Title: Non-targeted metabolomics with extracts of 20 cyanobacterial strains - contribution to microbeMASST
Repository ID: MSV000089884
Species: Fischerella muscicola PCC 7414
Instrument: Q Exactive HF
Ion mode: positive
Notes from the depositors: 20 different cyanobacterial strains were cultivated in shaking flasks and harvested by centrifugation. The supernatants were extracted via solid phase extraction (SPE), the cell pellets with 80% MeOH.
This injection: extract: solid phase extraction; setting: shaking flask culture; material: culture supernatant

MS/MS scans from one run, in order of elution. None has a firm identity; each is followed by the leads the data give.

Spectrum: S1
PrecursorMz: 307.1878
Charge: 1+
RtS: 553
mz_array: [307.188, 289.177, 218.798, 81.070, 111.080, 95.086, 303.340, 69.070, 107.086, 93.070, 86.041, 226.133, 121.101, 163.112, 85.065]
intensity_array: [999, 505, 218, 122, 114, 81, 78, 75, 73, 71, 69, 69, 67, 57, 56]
assignment: ["precursor", "C16H26NaO3+", null, "C6H9+", "C7H11O+", "C7H11+", null, "C5H9+", "C8H11+", "C7H9+", null, null, "C9H13+", "C11H15O+", "C5H9O+"]
Call: Ion formula probably C16H28NaO4+. Confidence 0.56.

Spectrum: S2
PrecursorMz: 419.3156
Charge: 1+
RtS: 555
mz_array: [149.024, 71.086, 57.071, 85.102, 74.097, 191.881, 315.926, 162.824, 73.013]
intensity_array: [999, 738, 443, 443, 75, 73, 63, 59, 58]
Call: By mass alone: 85.102 C6H13+, 71.086 C5H11+.

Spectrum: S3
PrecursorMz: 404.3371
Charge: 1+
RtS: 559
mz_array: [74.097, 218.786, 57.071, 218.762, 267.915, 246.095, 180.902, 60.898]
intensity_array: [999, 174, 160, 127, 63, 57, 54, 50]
assignment: ["C4H12N+", null, "C4H9+", null, null, null, null, null]
Call: Ion formula probably C22H46NO5+. Confidence 0.73.

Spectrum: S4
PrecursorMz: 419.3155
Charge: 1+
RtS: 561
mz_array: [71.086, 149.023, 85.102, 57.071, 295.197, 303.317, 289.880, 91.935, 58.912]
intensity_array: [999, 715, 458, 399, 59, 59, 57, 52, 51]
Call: Tentative formulas, best first: C26H43O4+ (score 0.84, explains 58%). Top candidate: [M+H]+ of C26H42O4. If C26H43O4+: main product ions: 149.023 C8H5O3+, 85.102 C6H13+, 71.086 C5H11+, 57.071 C4H9+.

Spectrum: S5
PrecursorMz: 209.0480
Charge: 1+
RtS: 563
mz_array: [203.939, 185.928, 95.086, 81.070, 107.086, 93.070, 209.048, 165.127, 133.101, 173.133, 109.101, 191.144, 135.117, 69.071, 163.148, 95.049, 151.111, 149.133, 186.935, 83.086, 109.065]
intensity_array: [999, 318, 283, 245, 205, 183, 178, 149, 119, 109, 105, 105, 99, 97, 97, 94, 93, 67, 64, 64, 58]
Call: Reads as inorganic or metal-containing ion. A better scan would help confirm this. Confidence 0.78.

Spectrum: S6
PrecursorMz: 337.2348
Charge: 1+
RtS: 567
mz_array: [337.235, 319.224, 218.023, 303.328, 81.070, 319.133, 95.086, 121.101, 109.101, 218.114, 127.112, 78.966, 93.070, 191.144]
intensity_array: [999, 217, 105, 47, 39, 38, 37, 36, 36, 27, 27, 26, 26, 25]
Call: The ion is C18H34NaO4+. A better scan would help confirm this.

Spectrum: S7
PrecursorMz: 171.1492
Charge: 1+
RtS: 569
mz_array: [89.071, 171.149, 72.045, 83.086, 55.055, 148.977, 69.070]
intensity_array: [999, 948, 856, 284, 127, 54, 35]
assignment: ["C3H9N2O+", "precursor", "C3H6NO+", "C6H11+", "C4H7+", null, null]
Call: C9H19N2O+; most likely C9H18N2O as [M+H]+. No structure assigned. Confidence 0.90.
Candidates for C9H18N2O [M+H]+, with the chance of each: 3-Cyclohexyl-1,1-dimethylurea, CN(C)C(=O)NC1CCCCC1 (28%); something else (72%)

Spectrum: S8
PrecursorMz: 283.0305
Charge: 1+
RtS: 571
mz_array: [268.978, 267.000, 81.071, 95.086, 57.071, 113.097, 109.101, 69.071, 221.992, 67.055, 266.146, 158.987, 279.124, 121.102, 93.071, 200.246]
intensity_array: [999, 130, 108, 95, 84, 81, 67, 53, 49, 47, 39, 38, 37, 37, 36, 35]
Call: Not annotated.

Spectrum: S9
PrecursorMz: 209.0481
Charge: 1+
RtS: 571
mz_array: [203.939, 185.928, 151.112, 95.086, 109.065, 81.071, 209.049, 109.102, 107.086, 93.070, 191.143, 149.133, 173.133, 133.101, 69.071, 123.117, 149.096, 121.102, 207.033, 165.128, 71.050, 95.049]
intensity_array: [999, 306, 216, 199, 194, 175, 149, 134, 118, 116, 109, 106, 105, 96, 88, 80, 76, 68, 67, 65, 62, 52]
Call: Reads as inorganic or metal-containing ion. A better scan would help confirm this. Confidence 0.78.

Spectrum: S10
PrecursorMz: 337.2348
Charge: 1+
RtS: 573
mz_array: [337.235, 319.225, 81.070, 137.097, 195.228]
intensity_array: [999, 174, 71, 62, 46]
assignment: ["precursor", "C18H32NaO3+", "C6H9+", "C9H13O+", null]
Call: Ion formula probably C18H34NaO4+. Confidence 0.86.

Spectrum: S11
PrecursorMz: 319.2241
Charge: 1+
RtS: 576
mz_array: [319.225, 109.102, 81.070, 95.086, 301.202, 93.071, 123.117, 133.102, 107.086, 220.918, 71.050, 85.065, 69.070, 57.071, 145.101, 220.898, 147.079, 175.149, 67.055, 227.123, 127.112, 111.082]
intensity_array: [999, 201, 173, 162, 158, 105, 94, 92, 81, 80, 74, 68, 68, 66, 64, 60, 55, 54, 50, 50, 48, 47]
assignment: ["precursor", "C8H13+", "C6H9+", "C7H11+", null, "C7H9+", "C9H15+", "C10H13+", "C8H11+", null, "C4H7O+", "C5H9O+", "C5H9+", "C4H9+", "C11H13+", null, "C8H12NaO+", "C13H19+", "C5H7+", null, "C8H15O+", null]
Call: Ion formula probably C18H32NaO3+. Another ion of the same compound would help confirm this. Confidence 0.90.

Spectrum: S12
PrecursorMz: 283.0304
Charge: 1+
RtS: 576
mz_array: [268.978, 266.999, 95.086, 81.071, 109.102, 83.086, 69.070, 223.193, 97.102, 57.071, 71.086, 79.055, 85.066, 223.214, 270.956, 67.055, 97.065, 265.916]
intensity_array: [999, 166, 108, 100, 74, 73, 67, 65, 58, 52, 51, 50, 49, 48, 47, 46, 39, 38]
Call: By mass alone: 79.055 C6H7+, 69.070 C5H9+.

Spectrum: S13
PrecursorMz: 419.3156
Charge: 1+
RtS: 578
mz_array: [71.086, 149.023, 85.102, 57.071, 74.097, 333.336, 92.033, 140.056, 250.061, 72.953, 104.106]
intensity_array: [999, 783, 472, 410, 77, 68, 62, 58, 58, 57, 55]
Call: Tentative formulas, best first: C26H43O4+ (score 0.89, explains 52%). Top candidate: [M+H]+ of C26H42O4. If C26H43O4+: assigned ions: 149.023 C8H5O3+, 85.102 C6H13+, 71.086 C5H11+, 57.071 C4H9+.

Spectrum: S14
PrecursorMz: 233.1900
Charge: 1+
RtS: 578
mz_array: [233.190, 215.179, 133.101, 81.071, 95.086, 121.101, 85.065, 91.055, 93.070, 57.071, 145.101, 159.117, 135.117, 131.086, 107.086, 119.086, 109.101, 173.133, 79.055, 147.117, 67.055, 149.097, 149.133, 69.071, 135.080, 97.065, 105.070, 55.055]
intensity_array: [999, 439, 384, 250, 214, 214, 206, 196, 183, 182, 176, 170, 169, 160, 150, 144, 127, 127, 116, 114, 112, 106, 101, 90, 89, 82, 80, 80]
assignment: ["precursor", null, "C10H13+", "C6H9+", "C7H11+", "C9H13+", "C5H9O+", "C7H7+", "C7H9+", "C4H9+", "C11H13+", "C12H15+", "C10H15+", "C10H11+", "C8H11+", "C9H11+", "C8H13+", "C13H17+", "C6H7+", "C11H15+", "C5H7+", "C10H13O+", "C11H17+", "C5H9+", "C9H11O+", "C6H9O+", "C8H9+", "C4H7+"]
Call: The ion is C16H25O+. Confidence 1.00.

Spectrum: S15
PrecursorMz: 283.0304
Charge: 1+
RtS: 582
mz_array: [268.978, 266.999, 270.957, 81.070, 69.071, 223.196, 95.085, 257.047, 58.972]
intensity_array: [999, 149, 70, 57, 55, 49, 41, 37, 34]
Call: Reads as inorganic or metal-containing ion. Confidence 0.80.

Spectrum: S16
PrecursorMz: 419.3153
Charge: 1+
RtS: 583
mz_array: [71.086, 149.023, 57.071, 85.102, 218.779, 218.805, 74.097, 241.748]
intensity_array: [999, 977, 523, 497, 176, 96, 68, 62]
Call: By mass alone: 149.023 C8H5O3+, 85.102 C6H13+, 74.097 C4H12N+, 71.086 C5H11+. Often a marker: 149.023 (phthalate); isomers are possible.

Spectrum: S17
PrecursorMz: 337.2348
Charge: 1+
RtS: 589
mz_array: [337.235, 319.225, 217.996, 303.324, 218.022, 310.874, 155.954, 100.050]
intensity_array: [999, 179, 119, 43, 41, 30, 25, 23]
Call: The ion is C18H34NaO4+. A better scan would help confirm this.

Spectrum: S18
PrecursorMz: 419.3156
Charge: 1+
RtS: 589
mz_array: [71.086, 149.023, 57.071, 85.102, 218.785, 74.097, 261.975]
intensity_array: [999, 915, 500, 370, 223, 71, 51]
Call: By mass alone: 149.023 C8H5O3+, 85.102 C6H13+, 71.086 C5H11+. Often a marker: 149.023 (phthalate); isomers are possible.

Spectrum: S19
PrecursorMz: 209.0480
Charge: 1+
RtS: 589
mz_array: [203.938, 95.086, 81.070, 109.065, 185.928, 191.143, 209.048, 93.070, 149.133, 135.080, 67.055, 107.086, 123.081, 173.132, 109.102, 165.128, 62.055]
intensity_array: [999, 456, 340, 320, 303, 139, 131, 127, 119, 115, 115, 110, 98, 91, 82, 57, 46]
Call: Reads as inorganic or metal-containing ion. A better scan would help confirm this. Confidence 0.78.
